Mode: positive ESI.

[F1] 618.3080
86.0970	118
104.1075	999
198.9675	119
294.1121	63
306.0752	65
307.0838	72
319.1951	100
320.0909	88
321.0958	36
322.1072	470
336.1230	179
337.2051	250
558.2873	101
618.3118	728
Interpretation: Mass differences fit C2H4O2 to 558.2873. Fragments with one fitting formula: 104.1075 C5H14NO+, 86.0970 C5H12N+. Energy setting: 27.5.

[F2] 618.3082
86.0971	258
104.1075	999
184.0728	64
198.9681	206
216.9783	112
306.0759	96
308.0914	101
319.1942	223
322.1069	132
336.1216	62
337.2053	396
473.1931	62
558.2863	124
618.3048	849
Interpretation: Mass differences fit C2H4O2 to 558.2863. Fragments with one fitting formula: 104.1075 C5H14NO+, 86.0971 C5H12N+. Energy setting: 27.5.

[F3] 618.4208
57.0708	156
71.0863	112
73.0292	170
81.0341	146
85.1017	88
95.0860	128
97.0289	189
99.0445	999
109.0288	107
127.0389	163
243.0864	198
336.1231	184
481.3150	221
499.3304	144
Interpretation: Fragments with one fitting formula: 127.0389 C6H7O3+, 109.0288 C6H5O2+, 99.0445 C5H7O2+, 97.0289 C5H5O2+, 95.0860 C7H11+, 85.1017 C6H13+, 81.0341 C5H5O+. Tentative formulas, best first: C32H60NO10+ 0.44. Energy setting: 27.5.

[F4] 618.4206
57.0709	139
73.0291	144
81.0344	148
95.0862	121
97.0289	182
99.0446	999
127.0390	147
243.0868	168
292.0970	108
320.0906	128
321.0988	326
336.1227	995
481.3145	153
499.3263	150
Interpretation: Fragments with one fitting formula: 127.0390 C6H7O3+, 99.0446 C5H7O2+, 97.0289 C5H5O2+, 95.0862 C7H11+, 73.0291 C3H5O2+. Energy setting: 27.5.

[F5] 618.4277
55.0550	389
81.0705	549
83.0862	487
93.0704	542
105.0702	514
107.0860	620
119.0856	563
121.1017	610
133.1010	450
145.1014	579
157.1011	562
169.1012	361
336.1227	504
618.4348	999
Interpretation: Fragments with one fitting formula: 169.1012 C13H13+, 157.1011 C12H13+, 145.1014 C11H13+, 133.1010 C10H13+, 121.1017 C9H13+, 119.0856 C9H11+, 107.0860 C8H11+, 105.0702 C8H9+, 93.0704 C7H9+, 83.0862 C6H11+, 81.0705 C6H9+. Tentative formulas, best first: C36H61NO5P+ 0.19. Energy setting: 27.5.

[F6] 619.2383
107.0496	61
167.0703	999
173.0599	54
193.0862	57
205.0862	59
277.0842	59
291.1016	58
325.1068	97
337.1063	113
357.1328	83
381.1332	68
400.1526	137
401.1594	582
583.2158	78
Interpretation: Ion C31H39O13+, likely [M+H]+ of C31H38O13; structure open. Energy setting: 27.5.
Assigned peaks: 583.2158 C31H35O11+ (loss of 2 H2O) | 401.1594 C22H25O7+ | 400.1526 C22H24O7+• | 381.1332 C22H21O6+ | 357.1328 C20H21O6+ | 337.1063 C20H17O5+ | 325.1068 C19H17O5+ | 291.1016 C19H15O3+ | 205.0862 C12H13O3+ | 193.0862 C11H13O3+ | 173.0599 C11H9O2+ | 167.0703 C9H11O3+ | 107.0496 C7H7O+

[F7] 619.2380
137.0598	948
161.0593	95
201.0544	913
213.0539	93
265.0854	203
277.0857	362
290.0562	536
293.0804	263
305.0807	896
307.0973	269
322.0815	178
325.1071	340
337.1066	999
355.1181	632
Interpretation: Ion C31H39O13+, likely [M+H]+ of C31H38O13; structure open. Energy setting: 27.5.
Assigned peaks: 355.1181 C20H19O6+ | 337.1066 C20H17O5+ | 325.1071 C19H17O5+ | 307.0973 C19H15O4+ | 305.0807 C19H13O4+ | 293.0804 C18H13O4+ | 277.0857 C18H13O3+ | 265.0854 C17H13O3+ | 213.0539 C13H9O3+ | 201.0544 C12H9O3+ | 161.0593 C10H9O2+ | 137.0598 C8H9O2+

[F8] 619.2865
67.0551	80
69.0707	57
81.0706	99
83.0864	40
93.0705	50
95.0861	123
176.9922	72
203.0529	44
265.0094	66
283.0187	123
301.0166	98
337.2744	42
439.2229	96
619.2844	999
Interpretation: Mass differences fit C6H12O6 to 439.2229. Fragments with one fitting formula: 95.0861 C7H11+, 93.0705 C7H9+. Energy setting: 27.5.

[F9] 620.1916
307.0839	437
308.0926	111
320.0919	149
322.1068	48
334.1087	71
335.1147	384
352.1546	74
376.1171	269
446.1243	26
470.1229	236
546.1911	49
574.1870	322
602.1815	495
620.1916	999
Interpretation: Mass differences fit H2O to 602.1815, CH2O2 to 574.1870. Tentative formulas, best first: C36H30NO9+ 0.89. If C36H30NO9+: peaks explained: 602.1815 C36H28NO8+, 574.1870 C35H28NO7+, 546.1911 C34H28NO6+, 470.1229 C27H20NO7+, 446.1243 C25H20NO7+, 376.1171 C22H18NO5+, 352.1546 C21H22NO4+, 334.1087 C20H16NO4+, 322.1068 C19H16NO4+, 320.0919 C19H14NO4+, 308.0926 C18H14NO4+. Energy setting: 27.5.

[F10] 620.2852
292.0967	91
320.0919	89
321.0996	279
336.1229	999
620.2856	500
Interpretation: Tentative formulas, best first: C35H42NO9+ 0.48. Energy setting: 27.5.

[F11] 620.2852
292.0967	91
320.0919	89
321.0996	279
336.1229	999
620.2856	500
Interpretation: Tentative formulas, best first: C35H42NO9+ 0.48. Energy setting: 27.5.

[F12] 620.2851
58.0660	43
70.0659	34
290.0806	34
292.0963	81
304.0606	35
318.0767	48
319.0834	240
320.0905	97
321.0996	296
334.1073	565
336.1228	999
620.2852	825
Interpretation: Tentative formulas, best first: C35H42NO9+ 0.42. Energy setting: 27.5.

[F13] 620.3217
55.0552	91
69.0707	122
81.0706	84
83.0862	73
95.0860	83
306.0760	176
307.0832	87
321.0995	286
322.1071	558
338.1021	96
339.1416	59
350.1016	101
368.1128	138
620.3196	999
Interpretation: Fragments with one fitting formula: 95.0860 C7H11+, 83.0862 C6H11+, 81.0706 C6H9+. Tentative formulas, best first: C36H46NO8+ 0.39. Energy setting: 27.5.

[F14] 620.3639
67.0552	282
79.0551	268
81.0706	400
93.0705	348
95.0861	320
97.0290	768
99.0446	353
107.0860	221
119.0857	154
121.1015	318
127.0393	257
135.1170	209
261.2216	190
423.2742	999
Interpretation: [M+NH4]+ of C30H50O12; a weak lead is CCC=CCC=CCC=CCCCCCCCC(=O)OCC1OC(CO)(OC2OC(CO)C(O)C(O)C2O)C(O)C1O or something close to it. Energy setting: 27.5.
Candidates for C30H50O12 [M+NH4]+, with the chance of each: CCC=CCC=CCC=CCCCCCCCC(=O)OCC1OC(CO)(OC2OC(CO)C(O)C(O)C2O)C(O)C1O 0.07 | CCC=CCC=CCC=CCCCCCCCC(=O)OCC1OC(OC2(CO)OC(CO)C(O)C2O)C(O)C(O)C1O 0.07 | CCC=CCC=CCC=CCCCCCCCC(=O)OCC1(OC2OC(CO)C(O)C(O)C2O)OC(CO)C(O)C1O 0.07 | other 0.79
Assigned peaks: 423.2742 C24H39O6+ | 261.2216 C18H29O+ | 135.1170 C10H15+ | 127.0393 C6H7O3+ | 121.1015 C9H13+ | 119.0857 C9H11+ | 107.0860 C8H11+ | 99.0446 C5H7O2+ | 97.0290 C5H5O2+ | 95.0861 C7H11+ | 93.0705 C7H9+ | 81.0706 C6H9+ | 79.0551 C6H7+ | 67.0552 C5H7+

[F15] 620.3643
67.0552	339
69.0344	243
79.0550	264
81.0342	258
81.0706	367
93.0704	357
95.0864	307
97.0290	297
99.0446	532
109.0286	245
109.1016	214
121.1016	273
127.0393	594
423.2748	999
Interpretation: [M+NH4]+ of C30H50O12; a weak lead is CCC=CCC=CCC=CCCCCCCCC(=O)OCC1OC(CO)(OC2OC(CO)C(O)C(O)C2O)C(O)C1O or something close to it. Energy setting: 27.5.
Candidates for C30H50O12 [M+NH4]+, with the chance of each: CCC=CCC=CCC=CCCCCCCCC(=O)OCC1OC(CO)(OC2OC(CO)C(O)C(O)C2O)C(O)C1O 0.08 | CCC=CCC=CCC=CCCCCCCCC(=O)OCC1OC(OC2(CO)OC(CO)C(O)C2O)C(O)C(O)C1O 0.07 | CCC=CCC=CCC=CCCCCCCCC(=O)OCC1(OC2OC(CO)C(O)C(O)C2O)OC(CO)C(O)C1O 0.07 | other 0.78
Assigned peaks: 423.2748 C24H39O6+ | 127.0393 C6H7O3+ | 121.1016 C9H13+ | 109.1016 C8H13+ | 109.0286 C6H5O2+ | 99.0446 C5H7O2+ | 97.0290 C5H5O2+ | 95.0864 C7H11+ | 93.0704 C7H9+ | 81.0706 C6H9+ | 81.0342 C5H5O+ | 79.0550 C6H7+ | 69.0344 C4H5O+ | 67.0552 C5H7+

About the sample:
Species named by the depositors: Coptis chinensis
MS platform: Q Exactive
Data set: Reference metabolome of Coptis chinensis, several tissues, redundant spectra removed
